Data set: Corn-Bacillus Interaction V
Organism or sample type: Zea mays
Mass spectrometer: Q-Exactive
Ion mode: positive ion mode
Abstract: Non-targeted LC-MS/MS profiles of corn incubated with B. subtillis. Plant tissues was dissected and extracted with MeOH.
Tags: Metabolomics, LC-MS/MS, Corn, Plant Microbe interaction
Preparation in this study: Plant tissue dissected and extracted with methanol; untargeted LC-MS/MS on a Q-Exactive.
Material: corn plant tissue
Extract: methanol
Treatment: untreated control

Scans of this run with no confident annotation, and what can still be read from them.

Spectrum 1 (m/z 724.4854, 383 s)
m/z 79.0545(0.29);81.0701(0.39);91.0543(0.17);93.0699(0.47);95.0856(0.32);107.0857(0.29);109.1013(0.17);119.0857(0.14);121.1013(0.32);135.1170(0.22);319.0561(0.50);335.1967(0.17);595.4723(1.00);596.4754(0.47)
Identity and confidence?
Small ions: 135.1170 C10H15+, 121.1013 C9H13+, 119.0857 C9H11+, 109.1013 C8H13+, 107.0857 C8H11+, 95.0856 C7H11+, 93.0699 C7H9+, 91.0543 C7H7+, 81.0701 C6H9+, 79.0545 C6H7+. Commonly read as 91.0543 (benzyl or tropylium), though other structures fit. No confident formula. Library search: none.

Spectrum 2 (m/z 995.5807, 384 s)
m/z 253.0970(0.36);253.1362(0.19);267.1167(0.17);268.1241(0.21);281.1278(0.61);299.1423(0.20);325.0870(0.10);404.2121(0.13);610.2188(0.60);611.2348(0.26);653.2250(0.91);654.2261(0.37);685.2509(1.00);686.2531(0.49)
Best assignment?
No confident formula. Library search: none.

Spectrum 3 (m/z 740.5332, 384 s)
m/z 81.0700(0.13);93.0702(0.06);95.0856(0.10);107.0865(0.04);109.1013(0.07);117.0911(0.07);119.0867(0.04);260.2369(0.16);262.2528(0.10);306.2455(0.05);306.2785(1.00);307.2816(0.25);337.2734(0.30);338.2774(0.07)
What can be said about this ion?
Tentative composition C41H74NO10+. This scan alone may not settle the call. (p = 0.81).
Annotated peaks: 81.0700 = C6H9+ | 93.0702 = C7H9+ | 95.0856 = C7H11+ | 107.0865 = C8H11+ | 109.1013 = C8H13+ | 117.0911 = C6H13O2+ | 260.2369 = C18H30N+ | 262.2528 = C18H32N+ | 306.2785 = C20H36NO+ | 337.2734 = C21H37O3+

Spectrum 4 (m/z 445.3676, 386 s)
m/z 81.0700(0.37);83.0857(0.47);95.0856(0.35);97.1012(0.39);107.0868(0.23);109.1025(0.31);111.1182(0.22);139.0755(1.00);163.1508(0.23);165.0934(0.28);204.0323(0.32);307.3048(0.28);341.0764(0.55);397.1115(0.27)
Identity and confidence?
The ion is C29H49O3+. This scan alone may not settle the call.

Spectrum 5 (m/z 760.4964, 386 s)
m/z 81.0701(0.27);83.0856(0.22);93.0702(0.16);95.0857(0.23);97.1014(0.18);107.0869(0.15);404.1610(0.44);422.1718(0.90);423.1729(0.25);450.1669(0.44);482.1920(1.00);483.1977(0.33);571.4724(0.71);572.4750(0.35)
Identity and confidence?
Small ions: 97.1014 C7H13+, 95.0857 C7H11+, 93.0702 C7H9+, 83.0856 C6H11+, 81.0701 C6H9+. No confident formula. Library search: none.

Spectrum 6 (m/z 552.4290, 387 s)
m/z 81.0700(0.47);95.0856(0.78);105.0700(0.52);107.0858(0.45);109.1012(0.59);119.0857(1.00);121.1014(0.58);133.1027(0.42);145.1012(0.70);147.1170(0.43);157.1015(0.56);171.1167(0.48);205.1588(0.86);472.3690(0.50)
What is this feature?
Small ions: 171.1167 C13H15+, 157.1015 C12H13+, 147.1170 C11H15+, 145.1012 C11H13+, 121.1014 C9H13+, 119.0857 C9H11+, 109.1012 C8H13+, 107.0858 C8H11+, 105.0700 C8H9+, 95.0856 C7H11+, 81.0700 C6H9+. No confident formula. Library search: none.

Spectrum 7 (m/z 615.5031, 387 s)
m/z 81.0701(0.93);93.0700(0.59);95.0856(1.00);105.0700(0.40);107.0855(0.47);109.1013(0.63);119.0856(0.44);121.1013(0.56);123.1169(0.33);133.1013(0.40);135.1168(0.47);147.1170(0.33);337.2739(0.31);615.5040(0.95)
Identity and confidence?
Small ions: 147.1170 C11H15+, 135.1168 C10H15+, 133.1013 C10H13+, 123.1169 C9H15+, 121.1013 C9H13+, 119.0856 C9H11+, 109.1013 C8H13+, 107.0855 C8H11+, 105.0700 C8H9+, 95.0856 C7H11+, 93.0700 C7H9+, 81.0701 C6H9+. Tentative formulas, best first: C36H71O5S+ (100% of fragment height). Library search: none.

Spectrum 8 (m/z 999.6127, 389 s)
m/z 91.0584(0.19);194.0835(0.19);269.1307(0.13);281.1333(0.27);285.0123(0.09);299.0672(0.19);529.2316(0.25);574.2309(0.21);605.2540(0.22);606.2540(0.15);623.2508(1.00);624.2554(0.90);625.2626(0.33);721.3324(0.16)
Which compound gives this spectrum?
No confident formula. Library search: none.

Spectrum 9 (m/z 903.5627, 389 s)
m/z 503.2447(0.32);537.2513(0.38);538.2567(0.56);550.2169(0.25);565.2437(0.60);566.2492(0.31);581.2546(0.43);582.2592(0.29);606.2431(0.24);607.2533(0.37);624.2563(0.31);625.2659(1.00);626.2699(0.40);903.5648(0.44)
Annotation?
Tentative composition C55H75N4O7+. This scan alone may not settle the call. (p = 0.80).
Annotated peaks: 537.2513 = C32H33N4O4+ | 565.2437 = C33H33N4O5+ | 581.2546 = C36H37O7+ | 582.2592 = C34H36N3O6+ | 607.2533 = C35H35N4O6+ | 624.2563 = C35H36N4O7+• | 625.2659 = C35H37N4O7+ | 903.5648 = C55H75N4O7+ precursor
Possible structures for C55H74N4O7 [M+H]+ (probability): C=Cc1c(C)c2cc3nc(c4c5nc(cc6[nH]c(cc1[nH]2)c(C)c6CC)C(C)=C5C(=O)OC4(O)C(=O)OC)C(CCC(=O)OCC=C(C)CCCC(C)CCCC(C)CCCC(C)C)C3C 0.10 | none of these 0.90

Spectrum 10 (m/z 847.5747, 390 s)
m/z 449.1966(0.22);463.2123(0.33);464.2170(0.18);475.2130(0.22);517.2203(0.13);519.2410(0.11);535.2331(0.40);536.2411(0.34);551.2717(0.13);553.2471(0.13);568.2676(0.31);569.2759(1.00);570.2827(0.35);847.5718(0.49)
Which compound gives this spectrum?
Tentative composition C53H75N4O5+. (p = 0.67).
Annotated peaks: 449.1966 = C28H25N4O2+ | 463.2123 = C29H27N4O2+ | 464.2170 = C26H30N3O5+ | 475.2130 = C30H27N4O2+ | 535.2331 = C32H31N4O4+ | 536.2411 = C34H34NO5+ | 553.2471 = C32H33N4O5+ | 568.2676 = C33H36N4O5+• | 569.2759 = C33H37N4O5+ | 570.2827 = C33H38N4O5+• | 847.5718 = C53H75N4O5+ precursor

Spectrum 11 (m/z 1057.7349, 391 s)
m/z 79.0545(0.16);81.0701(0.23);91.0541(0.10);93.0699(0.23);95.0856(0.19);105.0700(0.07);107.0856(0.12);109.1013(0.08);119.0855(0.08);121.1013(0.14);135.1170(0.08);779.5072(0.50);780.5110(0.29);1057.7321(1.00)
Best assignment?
Small ions: 135.1170 C10H15+, 121.1013 C9H13+, 119.0855 C9H11+, 109.1013 C8H13+, 107.0856 C8H11+, 105.0700 C8H9+, 95.0856 C7H11+, 93.0699 C7H9+, 91.0541 C7H7+, 81.0701 C6H9+, 79.0545 C6H7+. Commonly read as 91.0541 (benzyl or tropylium), though other structures fit. No confident formula. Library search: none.

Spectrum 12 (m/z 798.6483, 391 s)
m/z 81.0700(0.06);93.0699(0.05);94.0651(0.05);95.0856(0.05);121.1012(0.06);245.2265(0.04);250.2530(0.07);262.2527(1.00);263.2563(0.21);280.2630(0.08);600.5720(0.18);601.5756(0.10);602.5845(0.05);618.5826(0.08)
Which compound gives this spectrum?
A weak lead: HexCer 40:2;O3, C46H87NO9, [M+H]+. (p = 0.51).
Annotated peaks: 81.0700 = C6H9+ | 93.0699 = C7H9+ | 94.0651 = C6H8N+ | 95.0856 = C7H11+ | 121.1012 = C9H13+ | 245.2265 = C18H29+ | 250.2530 = C17H32N+ | 262.2527 = C18H32N+ | 280.2630 = C18H34NO+ | 600.5720 = C40H74NO2+ (loss of C6H14O7) | 601.5756 = C37H77O5+ (loss of C9H11NO4) | 618.5826 = C40H76NO3+ (loss of C6H12O6)

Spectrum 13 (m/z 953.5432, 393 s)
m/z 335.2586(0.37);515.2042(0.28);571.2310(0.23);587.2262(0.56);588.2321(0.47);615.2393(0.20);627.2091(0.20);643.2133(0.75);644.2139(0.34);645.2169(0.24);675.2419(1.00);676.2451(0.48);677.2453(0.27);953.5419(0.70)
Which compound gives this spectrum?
Tentative composition C56H74N4NaO8+. Another ion of the same compound would help confirm this. (p = 0.64).
Annotated peaks: 335.2586 = C21H35O3+ | 587.2262 = C33H32N4NaO5+ | 615.2393 = C39H35O7+ | 627.2091 = C36H32N2NaO7+ | 675.2419 = C36H36N4NaO8+ | 953.5419 = C56H74N4NaO8+ precursor

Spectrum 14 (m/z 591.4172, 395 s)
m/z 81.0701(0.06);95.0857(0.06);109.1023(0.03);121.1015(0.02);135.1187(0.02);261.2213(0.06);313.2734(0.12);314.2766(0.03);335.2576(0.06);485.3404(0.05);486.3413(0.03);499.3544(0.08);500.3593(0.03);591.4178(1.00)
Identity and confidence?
The ion is C40H56NaO2+. Another ion of the same compound would help confirm this.

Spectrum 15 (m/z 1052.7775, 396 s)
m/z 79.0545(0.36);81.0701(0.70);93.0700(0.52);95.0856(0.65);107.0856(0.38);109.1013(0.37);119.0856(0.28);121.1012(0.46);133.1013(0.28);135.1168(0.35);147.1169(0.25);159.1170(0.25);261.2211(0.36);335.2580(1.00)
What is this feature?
Small ions: 159.1170 C12H15+, 147.1169 C11H15+, 135.1168 C10H15+, 133.1013 C10H13+, 121.1012 C9H13+, 119.0856 C9H11+, 109.1013 C8H13+, 107.0856 C8H11+, 95.0856 C7H11+, 93.0700 C7H9+, 81.0701 C6H9+, 79.0545 C6H7+. No confident formula. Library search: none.

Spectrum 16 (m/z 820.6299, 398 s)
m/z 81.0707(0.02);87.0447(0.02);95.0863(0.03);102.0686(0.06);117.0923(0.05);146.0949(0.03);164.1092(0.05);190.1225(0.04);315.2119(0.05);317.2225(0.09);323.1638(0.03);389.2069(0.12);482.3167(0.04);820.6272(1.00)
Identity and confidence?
The ion is C46H87NNaO9+. Another ion of the same compound would help confirm this.

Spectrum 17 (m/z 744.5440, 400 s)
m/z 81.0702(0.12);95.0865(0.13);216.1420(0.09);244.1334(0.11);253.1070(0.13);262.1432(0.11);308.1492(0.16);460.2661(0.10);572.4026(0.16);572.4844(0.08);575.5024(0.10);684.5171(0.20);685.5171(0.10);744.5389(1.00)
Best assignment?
Small ions: 81.0702 C6H9+. No confident formula. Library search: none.

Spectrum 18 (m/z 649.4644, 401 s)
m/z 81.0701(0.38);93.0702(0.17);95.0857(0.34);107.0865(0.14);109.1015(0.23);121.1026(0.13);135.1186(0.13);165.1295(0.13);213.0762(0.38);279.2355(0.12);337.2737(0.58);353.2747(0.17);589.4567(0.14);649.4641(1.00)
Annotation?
Ion C36H66NaO8+, likely [M+Na]+ of C36H66O8; structure open. Another ion of the same compound would help confirm this. (p = 0.72).
Annotated peaks: 81.0701 = C6H9+ | 93.0702 = C7H9+ | 95.0857 = C7H11+ | 107.0865 = C8H11+ | 109.1015 = C8H13+ | 213.0762 = C10H13O5+ | 337.2737 = C21H37O3+ | 649.4641 = C36H66NaO8+ precursor

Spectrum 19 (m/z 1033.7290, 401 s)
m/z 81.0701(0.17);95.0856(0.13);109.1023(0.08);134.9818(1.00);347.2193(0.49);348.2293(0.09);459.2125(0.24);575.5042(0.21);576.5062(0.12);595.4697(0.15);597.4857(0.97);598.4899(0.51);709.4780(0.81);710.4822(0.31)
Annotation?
Small ions: 95.0856 C7H11+, 81.0701 C6H9+. No confident formula. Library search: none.

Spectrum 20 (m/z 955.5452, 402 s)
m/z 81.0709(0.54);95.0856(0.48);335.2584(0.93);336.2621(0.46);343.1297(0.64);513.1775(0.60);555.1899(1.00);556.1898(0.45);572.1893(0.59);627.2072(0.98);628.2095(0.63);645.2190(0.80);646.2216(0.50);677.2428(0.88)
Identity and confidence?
Small ions: 95.0856 C7H11+. No confident formula. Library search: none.

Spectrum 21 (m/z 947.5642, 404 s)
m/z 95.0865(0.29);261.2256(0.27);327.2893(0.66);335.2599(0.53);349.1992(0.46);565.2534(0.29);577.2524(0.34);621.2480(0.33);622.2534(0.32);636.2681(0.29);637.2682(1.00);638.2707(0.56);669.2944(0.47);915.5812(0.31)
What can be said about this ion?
No confident formula. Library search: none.

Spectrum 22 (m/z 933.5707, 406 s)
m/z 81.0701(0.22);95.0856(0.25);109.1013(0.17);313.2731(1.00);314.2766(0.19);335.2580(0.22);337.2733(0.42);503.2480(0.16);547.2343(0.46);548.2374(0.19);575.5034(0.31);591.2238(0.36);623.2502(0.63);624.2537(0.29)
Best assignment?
Small ions: 109.1013 C8H13+, 95.0856 C7H11+, 81.0701 C6H9+. No confident formula. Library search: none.

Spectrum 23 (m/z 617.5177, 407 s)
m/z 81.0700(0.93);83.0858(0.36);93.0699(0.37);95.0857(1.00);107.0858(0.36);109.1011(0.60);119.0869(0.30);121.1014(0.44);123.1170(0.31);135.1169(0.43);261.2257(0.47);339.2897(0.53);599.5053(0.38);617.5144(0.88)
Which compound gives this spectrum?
Tentative composition C39H69O5+. (p = 0.70).
Annotated peaks: 81.0700 = C6H9+ | 83.0858 = C6H11+ | 93.0699 = C7H9+ | 95.0857 = C7H11+ | 107.0858 = C8H11+ | 109.1011 = C8H13+ | 121.1014 = C9H13+ | 123.1170 = C9H15+ | 135.1169 = C10H15+ | 339.2897 = C21H39O3+ | 599.5053 = C39H67O4+ (loss of H2O) | 617.5144 = C39H69O5+ precursor

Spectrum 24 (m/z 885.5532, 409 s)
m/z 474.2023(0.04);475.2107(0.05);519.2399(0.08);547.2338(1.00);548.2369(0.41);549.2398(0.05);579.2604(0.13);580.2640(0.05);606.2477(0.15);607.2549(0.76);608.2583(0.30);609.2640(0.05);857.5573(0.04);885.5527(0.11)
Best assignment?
Ion C55H73N4O6+, likely [M+H]+ of C55H72N4O6; structure open. (p = 0.89).
Annotated peaks: 519.2399 = C32H31N4O3+ | 547.2338 = C33H31N4O4+ | 579.2604 = C34H35N4O5+ | 606.2477 = C35H34N4O6+• | 607.2549 = C35H35N4O6+ | 885.5527 = C55H73N4O6+ precursor
Possible structures for C55H72N4O6 [M+H]+ (probability): C=CC1=C(C)C2=NC1=CC1=NC(=C(CC)C1=CO)C=c1[nH]c3c(c1C)C(=O)C(C(=O)OC)C=3C1=NC(=C2)C(C)C1CCC(=O)OCC=C(C)CCCC(C)CCCC(C)CCCC(C)C 0.30 | C=CC1=C(C)C2=NC1=CC1=NC(=CC3=NC4=C(C5=NC(=C2)C(C)C5CCC(=O)OCC=C(C)CCCC(C)CCCC(C)CCCC(C)C)C(O)(C(=O)OC)C(=O)C4=C3C)C(CC)=C1C 0.07 | C=CC1=C2C=C3N=C(C=c4[nH]c5c(c4C)C(=O)C(C(=O)OC)C=5C4=NC(=CC(=N2)C1=CO)C(C)C4CCC(=O)OCC=C(C)CCCC(C)CCCC(C)CCCC(C)C)C(CC)=C3C 0.04 | none of these 0.59

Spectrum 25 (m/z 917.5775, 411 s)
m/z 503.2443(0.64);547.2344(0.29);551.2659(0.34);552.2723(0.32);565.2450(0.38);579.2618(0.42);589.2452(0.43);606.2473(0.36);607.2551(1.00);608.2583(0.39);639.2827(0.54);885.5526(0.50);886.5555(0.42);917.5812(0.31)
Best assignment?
Neutral losses: CH4O to 885.5526. No confident formula. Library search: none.

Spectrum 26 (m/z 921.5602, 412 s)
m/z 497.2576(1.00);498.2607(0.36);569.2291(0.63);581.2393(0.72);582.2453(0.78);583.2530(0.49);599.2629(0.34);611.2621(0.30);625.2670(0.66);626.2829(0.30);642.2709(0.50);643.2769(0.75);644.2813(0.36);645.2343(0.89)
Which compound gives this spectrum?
No confident formula. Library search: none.

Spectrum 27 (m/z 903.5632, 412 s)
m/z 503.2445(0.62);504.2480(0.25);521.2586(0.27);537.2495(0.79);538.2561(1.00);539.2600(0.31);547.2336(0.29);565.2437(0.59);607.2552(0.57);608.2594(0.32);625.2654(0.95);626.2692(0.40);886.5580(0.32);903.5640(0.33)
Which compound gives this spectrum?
Ion C55H75N4O7+, likely [M+H]+ of C55H74N4O7; structure open. This scan alone may not settle the call. (p = 0.72).
Annotated peaks: 521.2586 = C34H35NO4+• | 537.2495 = C32H33N4O4+ | 538.2561 = C29H36N3O7+ | 547.2336 = C33H31N4O4+ | 565.2437 = C33H33N4O5+ | 607.2552 = C35H35N4O6+ | 625.2654 = C35H37N4O7+ | 886.5580 = C55H74N4O6+• | 903.5640 = C55H75N4O7+ precursor
Possible structures for C55H74N4O7 [M+H]+ (probability): C=Cc1c(C)c2cc3nc(c4c5nc(cc6[nH]c(cc1[nH]2)c(C)c6CC)C(C)=C5C(=O)OC4(O)C(=O)OC)C(CCC(=O)OCC=C(C)CCCC(C)CCCC(C)CCCC(C)C)C3C 0.09 | CCC1=C(C)C2=NC1=CC1=C(C)C3=C(O)C(O)(C(=O)OC)C(=C4NC(=CC5=NC(=C2)C(C(C)=O)=C5C)C(C)C4CCC(=O)OCC=C(C)CCCC(C)CCCC(C)CCCC(C)C)C3=N1 0.05 | none of these 0.86

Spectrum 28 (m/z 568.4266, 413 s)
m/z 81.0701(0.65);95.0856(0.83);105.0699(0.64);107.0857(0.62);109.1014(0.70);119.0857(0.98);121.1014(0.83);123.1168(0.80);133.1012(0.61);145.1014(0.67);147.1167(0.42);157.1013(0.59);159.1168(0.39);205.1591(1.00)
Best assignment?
Small ions: 159.1168 C12H15+, 157.1013 C12H13+, 147.1167 C11H15+, 145.1014 C11H13+, 133.1012 C10H13+, 123.1168 C9H15+, 121.1014 C9H13+, 119.0857 C9H11+, 109.1014 C8H13+, 107.0857 C8H11+, 105.0699 C8H9+, 95.0856 C7H11+, 81.0701 C6H9+. Tentative formulas, best first: C38H54N3O+ (100% of fragment height). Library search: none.

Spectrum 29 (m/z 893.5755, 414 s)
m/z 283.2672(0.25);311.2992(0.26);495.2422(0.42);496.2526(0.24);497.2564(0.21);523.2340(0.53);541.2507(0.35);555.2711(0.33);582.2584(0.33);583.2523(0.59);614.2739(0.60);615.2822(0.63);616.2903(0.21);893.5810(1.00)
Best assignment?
No confident formula. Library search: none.
